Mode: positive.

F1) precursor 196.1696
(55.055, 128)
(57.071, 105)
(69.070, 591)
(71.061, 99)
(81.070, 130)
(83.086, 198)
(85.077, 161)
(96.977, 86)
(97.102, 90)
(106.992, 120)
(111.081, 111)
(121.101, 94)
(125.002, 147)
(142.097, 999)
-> The ion is C12H22NO+. A better scan would help confirm this. Much of the strong signal is not assigned to this ion. Observed at 2.0 min.

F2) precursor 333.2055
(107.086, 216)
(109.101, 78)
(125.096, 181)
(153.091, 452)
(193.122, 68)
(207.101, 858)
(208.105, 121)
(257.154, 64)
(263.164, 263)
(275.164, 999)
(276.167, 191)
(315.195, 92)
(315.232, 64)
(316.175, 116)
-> Tentatively Cannabichromanon, CCCCCc1cc(O)c2c(c1)OC(C)(C)C(CCC(C)=O)C2=O or a related isomer (C20H28O4, [M+H]+). Likely class: Benzopyrans. Estimated probability 0.52. Observed at 2.1 min.
Ranked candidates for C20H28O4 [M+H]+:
- Cannabichromanon, CCCCCc1cc(O)c2c(c1)OC(C)(C)C(CCC(C)=O)C2=O (47%)
- not listed (53%)
Assigned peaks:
- 275.164 C17H23O3+ loss of C3H6O
- 263.164 C16H23O3+ loss of C4H6O
- 257.154 C17H21O2+ loss of C3H8O2
- 207.101 C12H15O3+ loss of C8H14O
- 193.122 C12H17O2+ loss of C8H12O2
- 153.091 C9H13O2+ loss of C11H16O2
- 125.096 C8H13O+
- 109.101 C8H13+
- 107.086 C8H11+

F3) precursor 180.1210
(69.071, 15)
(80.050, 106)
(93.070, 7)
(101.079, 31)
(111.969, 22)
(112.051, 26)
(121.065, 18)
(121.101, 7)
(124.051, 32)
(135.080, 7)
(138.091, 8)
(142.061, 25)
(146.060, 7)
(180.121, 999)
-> Best ion formula, uncertain: C10H15N2O+. The selected precursor is its M+1 isotope peak. Estimated probability 0.61. Observed at 1.9 min.

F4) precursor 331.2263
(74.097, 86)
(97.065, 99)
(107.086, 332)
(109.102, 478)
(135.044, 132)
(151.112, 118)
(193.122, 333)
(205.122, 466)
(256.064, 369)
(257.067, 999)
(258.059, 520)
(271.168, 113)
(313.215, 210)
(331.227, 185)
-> Likely formula C21H30O3 ([M+H]+, ion C21H31O3+). Estimated probability 0.88. Observed at 1.9 min.
Assigned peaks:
- 331.227 C21H31O3+ (precursor)
- 313.215 C21H29O2+ loss of H2O
- 205.122 C13H17O2+ loss of C8H14O
- 193.122 C12H17O2+ loss of C9H14O
- 151.112 C10H15O+ loss of C11H16O2
- 135.044 C8H7O2+ loss of C13H24O
- 109.102 C8H13+
- 107.086 C8H11+
- 97.065 C6H9O+

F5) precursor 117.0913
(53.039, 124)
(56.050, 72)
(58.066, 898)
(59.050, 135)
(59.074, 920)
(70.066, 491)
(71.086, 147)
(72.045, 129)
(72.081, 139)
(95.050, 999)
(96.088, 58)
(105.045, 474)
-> Neutral losses: CH2O2 to 71.086. Observed at 2.1 min.

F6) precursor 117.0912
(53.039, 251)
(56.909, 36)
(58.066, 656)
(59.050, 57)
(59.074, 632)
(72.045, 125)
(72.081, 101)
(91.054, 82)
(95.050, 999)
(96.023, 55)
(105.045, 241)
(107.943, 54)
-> Likely formula C6H12O2 ([M+H]+, ion C6H13O2+). Much of the strong signal is not assigned to this ion. Observed at 2.2 min.

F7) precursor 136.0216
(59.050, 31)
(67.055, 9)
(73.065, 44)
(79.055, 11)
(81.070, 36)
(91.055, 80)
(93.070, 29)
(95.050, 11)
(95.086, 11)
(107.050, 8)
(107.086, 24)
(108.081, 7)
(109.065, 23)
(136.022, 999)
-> No annotation. Observed at 2.2 min.

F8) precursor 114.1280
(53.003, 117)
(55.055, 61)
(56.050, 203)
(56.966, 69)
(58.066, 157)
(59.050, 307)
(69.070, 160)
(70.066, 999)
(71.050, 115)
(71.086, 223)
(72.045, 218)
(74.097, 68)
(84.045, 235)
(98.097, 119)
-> Likely formula C7H15N ([M+H]+, ion C7H16N+). A better scan would help confirm this. Estimated probability 0.87. Observed at 1.9 min.
Assigned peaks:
- 98.097 C6H12N+ loss of CH4
- 74.097 C4H12N+ loss of C3H4
- 71.086 C5H11+ loss of C2H5N
- 70.066 C4H8N+ loss of C3H8
- 69.070 C5H9+ loss of C2H7N
- 58.066 C3H8N+ loss of C4H8
- 56.050 C3H6N+ loss of C4H10
- 55.055 C4H7+ loss of C3H9N

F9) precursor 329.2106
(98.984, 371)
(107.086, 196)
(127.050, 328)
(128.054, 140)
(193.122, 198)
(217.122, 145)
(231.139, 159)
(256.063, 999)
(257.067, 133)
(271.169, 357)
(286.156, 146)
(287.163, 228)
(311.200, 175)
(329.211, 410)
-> Likely formula C21H28O3 ([M+H]+, ion C21H29O3+). Observed at 2.0 min.

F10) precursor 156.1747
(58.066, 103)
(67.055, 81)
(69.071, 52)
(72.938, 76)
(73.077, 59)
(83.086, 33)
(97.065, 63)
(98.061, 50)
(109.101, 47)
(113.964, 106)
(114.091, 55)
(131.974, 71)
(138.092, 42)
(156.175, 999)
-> The ion is C10H22N+. A better scan would help confirm this. Observed at 2.2 min.

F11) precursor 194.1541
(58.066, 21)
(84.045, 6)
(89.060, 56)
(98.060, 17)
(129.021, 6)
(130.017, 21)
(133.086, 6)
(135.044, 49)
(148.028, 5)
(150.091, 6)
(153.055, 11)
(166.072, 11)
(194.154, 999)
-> Small ions: 150.091 C9H12NO+, 98.060 C5H8NO+. Observed at 2.0 min.

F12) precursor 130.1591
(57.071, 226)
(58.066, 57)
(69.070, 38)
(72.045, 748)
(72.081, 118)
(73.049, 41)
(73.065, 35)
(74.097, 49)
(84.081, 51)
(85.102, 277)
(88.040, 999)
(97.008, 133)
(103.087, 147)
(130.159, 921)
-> Best ion formula, uncertain: C8H20N+. A better scan would help confirm this. Observed at 1.9 min.

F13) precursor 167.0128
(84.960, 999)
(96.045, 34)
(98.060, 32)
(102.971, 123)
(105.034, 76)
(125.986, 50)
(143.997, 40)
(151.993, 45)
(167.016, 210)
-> Reads as inorganic or metal-containing ion. Estimated probability 0.80. Observed at 1.9 min.

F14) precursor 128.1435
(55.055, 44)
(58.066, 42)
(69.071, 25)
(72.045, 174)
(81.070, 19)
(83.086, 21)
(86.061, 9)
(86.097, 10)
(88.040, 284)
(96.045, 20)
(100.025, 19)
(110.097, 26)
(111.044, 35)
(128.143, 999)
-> Best ion formula, uncertain: C8H18N+. Observed at 1.9 min.

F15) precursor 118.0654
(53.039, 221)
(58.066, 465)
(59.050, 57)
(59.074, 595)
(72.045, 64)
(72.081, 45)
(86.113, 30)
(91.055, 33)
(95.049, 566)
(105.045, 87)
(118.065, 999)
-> The ion is C8H8N+. Observed at 2.1 min.

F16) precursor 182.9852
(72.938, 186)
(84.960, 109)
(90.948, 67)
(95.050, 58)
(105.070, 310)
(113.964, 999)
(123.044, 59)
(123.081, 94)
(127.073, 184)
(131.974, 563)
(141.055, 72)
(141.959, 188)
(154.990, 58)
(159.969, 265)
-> Reads as inorganic or metal-containing ion. Estimated probability 0.80. Observed at 2.2 min.

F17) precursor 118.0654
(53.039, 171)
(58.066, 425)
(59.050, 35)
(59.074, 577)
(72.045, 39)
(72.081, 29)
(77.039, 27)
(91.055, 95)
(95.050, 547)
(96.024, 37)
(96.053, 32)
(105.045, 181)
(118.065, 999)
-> Best ion formula, uncertain: C8H8N+. This spectrum alone may not be enough to confirm it. Observed at 2.0 min.

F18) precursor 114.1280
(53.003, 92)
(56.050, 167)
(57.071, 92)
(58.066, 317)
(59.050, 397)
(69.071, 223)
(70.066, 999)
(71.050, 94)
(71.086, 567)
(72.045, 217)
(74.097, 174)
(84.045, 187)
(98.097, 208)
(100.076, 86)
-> Likely formula C7H15N ([M+H]+, ion C7H16N+). A better scan would help confirm this. Estimated probability 0.90. Observed at 2.1 min.
Ranked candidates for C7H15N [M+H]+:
- Azocane, C1CCCNCCC1 (11%)
- 2,6-Dimethylpiperidine, CC1CCCC(C)N1 (5%)
- 2-ethylpiperidine, CCC1CCCCN1 (4%)
- 2,4-dimethylpiperidine, CC1CCNC(C)C1 (4%)
- not listed (76%)
Assigned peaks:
- 98.097 C6H12N+ loss of CH4
- 74.097 C4H12N+ loss of C3H4
- 71.086 C5H11+ loss of C2H5N
- 70.066 C4H8N+ loss of C3H8
- 69.071 C5H9+ loss of C2H7N
- 58.066 C3H8N+ loss of C4H8
- 57.071 C4H9+ loss of C3H7N
- 56.050 C3H6N+ loss of C4H10

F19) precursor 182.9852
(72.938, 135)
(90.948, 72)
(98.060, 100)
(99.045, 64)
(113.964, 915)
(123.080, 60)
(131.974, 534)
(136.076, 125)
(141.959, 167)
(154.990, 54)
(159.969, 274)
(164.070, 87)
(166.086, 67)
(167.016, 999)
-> Reads as inorganic or metal-containing ion. A better scan would help confirm this. Estimated probability 0.78. Observed at 1.9 min.

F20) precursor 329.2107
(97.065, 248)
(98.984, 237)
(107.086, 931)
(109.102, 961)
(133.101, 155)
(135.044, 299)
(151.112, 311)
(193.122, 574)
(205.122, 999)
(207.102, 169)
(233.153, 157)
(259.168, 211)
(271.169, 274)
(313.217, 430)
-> Likely formula C21H28O3 ([M+H]+, ion C21H29O3+). Estimated probability 0.75. Observed at 2.1 min.
Assigned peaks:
- 271.169 C18H23O2+ loss of C3H6O
- 233.153 C15H21O2+ loss of C6H8O
- 207.102 C12H15O3+ loss of C9H14
- 205.122 C13H17O2+ loss of C8H12O
- 193.122 C12H17O2+ loss of C9H12O
- 151.112 C10H15O+ loss of C11H14O2
- 135.044 C8H7O2+ loss of C13H22O
- 133.101 C10H13+ loss of C11H16O3
- 109.102 C8H13+
- 107.086 C8H11+
- 97.065 C6H9O+

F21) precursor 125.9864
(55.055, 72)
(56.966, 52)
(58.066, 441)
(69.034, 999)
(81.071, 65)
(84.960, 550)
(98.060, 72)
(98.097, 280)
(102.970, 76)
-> Unknown. Observed at 2.0 min.

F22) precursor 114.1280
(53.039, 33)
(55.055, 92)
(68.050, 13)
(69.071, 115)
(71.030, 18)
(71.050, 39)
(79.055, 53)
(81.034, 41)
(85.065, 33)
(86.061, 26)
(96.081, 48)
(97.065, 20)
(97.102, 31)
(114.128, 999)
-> The ion is C7H16N+. A better scan would help confirm this. Observed at 2.0 min.

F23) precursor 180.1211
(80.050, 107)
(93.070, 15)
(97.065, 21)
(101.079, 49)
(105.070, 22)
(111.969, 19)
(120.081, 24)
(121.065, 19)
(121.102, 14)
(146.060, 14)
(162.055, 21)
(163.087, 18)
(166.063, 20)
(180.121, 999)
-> Best ion formula, uncertain: C10H15N2O+. The selected precursor is its M+1 isotope peak. Estimated probability 0.73. Observed at 2.0 min.

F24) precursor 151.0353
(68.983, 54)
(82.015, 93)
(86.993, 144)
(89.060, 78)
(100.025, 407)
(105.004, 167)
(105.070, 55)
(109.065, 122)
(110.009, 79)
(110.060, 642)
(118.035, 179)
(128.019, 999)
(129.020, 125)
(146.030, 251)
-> Reads as magnesium adduct ion (MgC5H7N2O2+). A better scan would help confirm this. Estimated probability 0.77. Observed at 2.0 min.

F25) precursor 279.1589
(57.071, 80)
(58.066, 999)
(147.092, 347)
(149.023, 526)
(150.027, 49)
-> Likely formula C16H22O4 ([M+H]+, ion C16H23O4+). Much of the strong signal is not assigned to this ion. Observed at 2.2 min.

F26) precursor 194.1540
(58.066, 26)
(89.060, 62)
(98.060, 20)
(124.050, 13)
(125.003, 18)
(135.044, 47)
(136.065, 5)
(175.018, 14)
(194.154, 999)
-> Best ion formula, uncertain: C12H20NO+. This spectrum alone may not be enough to confirm it. Observed at 2.1 min.

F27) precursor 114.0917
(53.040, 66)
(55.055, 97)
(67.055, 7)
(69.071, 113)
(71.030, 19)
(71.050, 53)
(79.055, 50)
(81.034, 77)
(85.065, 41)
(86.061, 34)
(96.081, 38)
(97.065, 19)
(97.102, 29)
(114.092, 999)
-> Likely formula C6H11NO ([M+H]+, ion C6H12NO+). A better scan would help confirm this. Estimated probability 0.75. Observed at 1.9 min.
Ranked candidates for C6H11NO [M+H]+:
- Caprolactam, OC1=NCCCCC1 (29%)
- 4-(ethylamino)but-3-en-2-one, CCNC=CC(C)=O (3%)
- not listed (68%)
Assigned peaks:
- 114.092 C6H12NO+ (precursor)
- 97.065 C6H9O+ loss of NH3
- 96.081 C6H10N+ loss of H2O
- 86.061 C4H8NO+ loss of C2H4
- 85.065 C5H9O+ loss of CH3N
- 79.055 C6H7+ loss of H2O + NH3
- 71.050 C4H7O+ loss of C2H5N
- 69.071 C5H9+ loss of CH3NO
- 67.055 C5H7+ loss of CH5NO
- 55.055 C4H7+ loss of C2H5NO
- 53.040 C4H5+ loss of C2H7NO

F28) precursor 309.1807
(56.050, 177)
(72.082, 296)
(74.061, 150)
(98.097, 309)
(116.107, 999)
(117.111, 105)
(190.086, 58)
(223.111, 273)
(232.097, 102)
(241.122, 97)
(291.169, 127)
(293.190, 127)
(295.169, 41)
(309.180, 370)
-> Likely Diacetolol, CC(=O)Nc1ccc(OCC(O)CNC(C)C)c(C(C)=O)c1 (C16H24N2O4, [M+H]+). Estimated probability 0.78. Observed at 1.9 min.
Ranked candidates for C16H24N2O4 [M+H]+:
- Diacetolol, CC(=O)Nc1ccc(OCC(O)CNC(C)C)c(C(C)=O)c1 (78%)
- not listed (22%)
Assigned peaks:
- 309.180 C16H25N2O4+ (precursor)
- 232.097 C13H14NO3+ loss of C3H11NO
- 190.086 C11H12NO2+ loss of C5H13NO2
- 116.107 C6H14NO+ (piece *CC(O)CNC(C)C)
- 98.097 C6H12N+
- 74.061 C3H8NO+
- 72.082 C4H10N+ (piece *CNC(C)C)
- 56.050 C3H6N+

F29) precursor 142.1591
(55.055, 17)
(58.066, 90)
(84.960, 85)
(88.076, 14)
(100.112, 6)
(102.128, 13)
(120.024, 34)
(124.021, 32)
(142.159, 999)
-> Best ion formula, uncertain: C9H20N+. This spectrum alone may not be enough to confirm it. Observed at 1.9 min.

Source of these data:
Organism listed for the study: Water
Material: river water passive sampler extract
Method: in-house method, reversed-phase LC-HRMS
Repository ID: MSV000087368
